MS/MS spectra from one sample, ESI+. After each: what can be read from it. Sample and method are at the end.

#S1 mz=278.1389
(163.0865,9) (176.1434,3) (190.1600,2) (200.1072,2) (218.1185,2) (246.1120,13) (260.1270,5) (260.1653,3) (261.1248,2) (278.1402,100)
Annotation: C15H20NO4+; most likely C15H19NO4 as [M+H]+. No structure assigned. Estimated probability 0.83. RT 2.0 min.
Peak assignments: 278.1402: C15H20NO4+ precursor | 246.1120: C14H16NO3+ (CH4O lost) | 218.1185: C13H16NO2+ (C2H4O2 lost) | 200.1072: C13H14NO+ (C2H6O3 lost) | 190.1600: C13H20N+ (C2O4 lost) | 176.1434: C12H18N+

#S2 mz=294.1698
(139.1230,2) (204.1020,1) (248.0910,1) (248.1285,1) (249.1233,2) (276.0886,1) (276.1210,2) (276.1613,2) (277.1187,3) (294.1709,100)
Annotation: Ion formula probably C16H24NO4+. RT 2.0 min.

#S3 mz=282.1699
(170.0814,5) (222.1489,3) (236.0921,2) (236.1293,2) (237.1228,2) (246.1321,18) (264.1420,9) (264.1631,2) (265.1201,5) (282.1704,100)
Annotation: Ion formula probably C15H24NO4+. RT 2.1 min.

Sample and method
Source given for the study: environmental samples
Acquired on: Q Exactive
Preparation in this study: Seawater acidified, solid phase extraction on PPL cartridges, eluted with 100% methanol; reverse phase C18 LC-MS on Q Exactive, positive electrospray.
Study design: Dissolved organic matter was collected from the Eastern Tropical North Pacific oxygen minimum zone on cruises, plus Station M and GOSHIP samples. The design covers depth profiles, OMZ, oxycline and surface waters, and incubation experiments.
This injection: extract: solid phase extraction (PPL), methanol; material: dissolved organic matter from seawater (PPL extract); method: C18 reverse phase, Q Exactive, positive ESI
Title: Lab ETNP 2017 and 2018
Tags: DOM, marine metabolomes
Repository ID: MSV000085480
